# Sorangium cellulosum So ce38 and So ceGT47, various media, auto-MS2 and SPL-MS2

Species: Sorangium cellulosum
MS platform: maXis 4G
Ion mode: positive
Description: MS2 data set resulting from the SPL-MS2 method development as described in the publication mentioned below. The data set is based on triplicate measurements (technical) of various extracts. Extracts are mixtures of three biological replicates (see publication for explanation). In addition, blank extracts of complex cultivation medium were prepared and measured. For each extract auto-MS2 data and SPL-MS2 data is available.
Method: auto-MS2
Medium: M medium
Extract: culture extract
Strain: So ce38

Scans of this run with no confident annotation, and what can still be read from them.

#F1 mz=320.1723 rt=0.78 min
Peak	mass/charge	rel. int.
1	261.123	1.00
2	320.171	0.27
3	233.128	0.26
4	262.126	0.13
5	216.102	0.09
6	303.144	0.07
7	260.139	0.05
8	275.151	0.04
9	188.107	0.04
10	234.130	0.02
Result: [M+H]+ of C15H21N5O3; a weak lead is N=C(N)NCCCC1NC(=O)C(Cc2ccc(O)cc2)NC1=O or something close to it. Class: Carboxylic acids and derivatives. Confidence 0.68.
Candidates for C15H21N5O3 [M+H]+, with the chance of each: N=C(N)NCCCC1NC(=O)C(Cc2ccc(O)cc2)NC1=O 0.68; none of these 0.32

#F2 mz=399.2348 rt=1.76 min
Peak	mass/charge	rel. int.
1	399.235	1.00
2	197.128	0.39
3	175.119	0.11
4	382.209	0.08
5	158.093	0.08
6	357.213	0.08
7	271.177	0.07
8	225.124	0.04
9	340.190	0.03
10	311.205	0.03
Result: Neutral losses: NH3 to 382.209. Best ion formula, uncertain: C17H31N6O5+. Confidence 0.62.
Candidates for C17H30N6O5 [M+H]+, with the chance of each: CC(C)CC(NC(=O)C1CCC(=O)N1)C(=O)NC(CCCN=C(N)N)C(=O)O 0.22; none of these 0.78

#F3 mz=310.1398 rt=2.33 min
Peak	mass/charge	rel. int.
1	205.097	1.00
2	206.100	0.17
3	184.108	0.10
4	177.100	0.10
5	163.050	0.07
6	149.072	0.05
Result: Candidate ion formulas, none certain: C14H20N3O5+ 0.10.

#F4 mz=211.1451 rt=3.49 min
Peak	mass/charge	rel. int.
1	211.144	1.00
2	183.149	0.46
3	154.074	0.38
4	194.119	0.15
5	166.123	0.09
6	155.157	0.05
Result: Neutral losses: NH3 to 194.119. Best ion formula, uncertain: C11H19N2O2+. This spectrum alone may not be enough to confirm it. Confidence 0.57.

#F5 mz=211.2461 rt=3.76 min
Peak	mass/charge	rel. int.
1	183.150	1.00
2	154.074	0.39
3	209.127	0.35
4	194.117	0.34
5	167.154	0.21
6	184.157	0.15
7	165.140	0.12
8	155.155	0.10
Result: Unknown.

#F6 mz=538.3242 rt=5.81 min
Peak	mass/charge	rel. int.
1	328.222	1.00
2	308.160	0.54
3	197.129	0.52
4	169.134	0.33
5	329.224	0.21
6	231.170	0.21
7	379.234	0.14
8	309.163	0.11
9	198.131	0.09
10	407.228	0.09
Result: Best ion formula, uncertain: C26H44N5O7+. Confidence 0.57.

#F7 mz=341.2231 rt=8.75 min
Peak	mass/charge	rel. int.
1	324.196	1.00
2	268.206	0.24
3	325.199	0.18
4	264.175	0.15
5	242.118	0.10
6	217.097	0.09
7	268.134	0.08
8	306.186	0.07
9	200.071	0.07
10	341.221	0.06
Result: Reads as calcium adduct ion (CaC17H35NO3+). Confidence 0.53.

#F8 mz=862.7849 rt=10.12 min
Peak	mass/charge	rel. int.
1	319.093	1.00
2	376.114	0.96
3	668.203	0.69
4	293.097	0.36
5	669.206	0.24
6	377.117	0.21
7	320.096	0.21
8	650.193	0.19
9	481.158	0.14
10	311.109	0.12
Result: Best ion formula, uncertain: C54H104NO6+. Some main peaks are unassigned, so the spectrum may be mixed.

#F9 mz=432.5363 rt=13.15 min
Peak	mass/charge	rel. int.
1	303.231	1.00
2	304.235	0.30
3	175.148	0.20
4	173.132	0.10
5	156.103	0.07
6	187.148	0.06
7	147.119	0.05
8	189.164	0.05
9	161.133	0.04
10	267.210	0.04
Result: Low-mass fragments fit 173.132 C13H17+, 156.103 C8H14NO2+.

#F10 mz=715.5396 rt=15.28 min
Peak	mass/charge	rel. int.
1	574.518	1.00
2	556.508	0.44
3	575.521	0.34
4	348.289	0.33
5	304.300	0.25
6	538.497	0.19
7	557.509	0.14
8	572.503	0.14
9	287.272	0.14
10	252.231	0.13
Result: Ion C39H76N2O7P+, likely [M+H]+ of C39H75N2O7P; structure open. Confidence 0.87.

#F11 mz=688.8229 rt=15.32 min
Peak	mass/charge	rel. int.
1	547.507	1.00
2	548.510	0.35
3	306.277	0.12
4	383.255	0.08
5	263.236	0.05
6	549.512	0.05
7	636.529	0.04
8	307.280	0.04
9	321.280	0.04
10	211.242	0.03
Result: Reads as inorganic or metal-containing ion. Confidence 0.80.

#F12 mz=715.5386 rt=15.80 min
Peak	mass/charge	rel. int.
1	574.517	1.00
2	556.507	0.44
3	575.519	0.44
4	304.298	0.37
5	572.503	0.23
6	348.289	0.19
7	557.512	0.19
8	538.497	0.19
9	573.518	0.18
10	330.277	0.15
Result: Ion C39H76N2O7P+, likely [M+H]+ of C39H75N2O7P; structure open. Confidence 0.87.

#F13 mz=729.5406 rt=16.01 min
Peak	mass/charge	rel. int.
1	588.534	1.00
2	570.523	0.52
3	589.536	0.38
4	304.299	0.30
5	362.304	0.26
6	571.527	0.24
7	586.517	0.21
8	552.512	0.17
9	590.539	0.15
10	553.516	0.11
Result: Candidate ion formulas, none certain: C43H73N2O7+ 0.08.

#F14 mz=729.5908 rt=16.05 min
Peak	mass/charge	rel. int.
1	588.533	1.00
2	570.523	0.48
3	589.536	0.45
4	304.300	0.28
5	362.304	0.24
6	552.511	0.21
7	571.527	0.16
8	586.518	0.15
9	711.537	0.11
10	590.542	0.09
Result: Candidate ion formulas, none certain: C41H82N2O6P+ 0.12.

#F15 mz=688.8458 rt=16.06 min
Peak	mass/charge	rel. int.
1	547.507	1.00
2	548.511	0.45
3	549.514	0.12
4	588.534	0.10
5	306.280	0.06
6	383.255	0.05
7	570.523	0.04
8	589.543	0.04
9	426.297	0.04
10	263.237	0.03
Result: Reads as inorganic or metal-containing ion. Confidence 0.80.

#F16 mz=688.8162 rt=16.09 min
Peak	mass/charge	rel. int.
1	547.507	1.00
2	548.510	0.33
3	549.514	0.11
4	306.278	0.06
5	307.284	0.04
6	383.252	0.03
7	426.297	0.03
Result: Reads as inorganic or metal-containing ion. Confidence 0.80.

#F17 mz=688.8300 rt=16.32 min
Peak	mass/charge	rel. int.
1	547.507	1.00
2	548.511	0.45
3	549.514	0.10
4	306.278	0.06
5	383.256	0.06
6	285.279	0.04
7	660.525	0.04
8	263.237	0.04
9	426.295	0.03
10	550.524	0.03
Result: Reads as inorganic or metal-containing ion. Confidence 0.80.

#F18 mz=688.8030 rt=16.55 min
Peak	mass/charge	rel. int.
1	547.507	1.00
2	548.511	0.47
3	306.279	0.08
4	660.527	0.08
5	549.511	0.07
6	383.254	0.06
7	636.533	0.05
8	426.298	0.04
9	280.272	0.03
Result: Reads as inorganic or metal-containing ion. Confidence 0.80.

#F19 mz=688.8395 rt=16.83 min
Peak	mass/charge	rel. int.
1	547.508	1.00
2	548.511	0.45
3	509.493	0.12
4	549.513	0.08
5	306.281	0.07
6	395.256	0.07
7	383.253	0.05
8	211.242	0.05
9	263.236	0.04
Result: Reads as inorganic or metal-containing ion. Confidence 0.80.
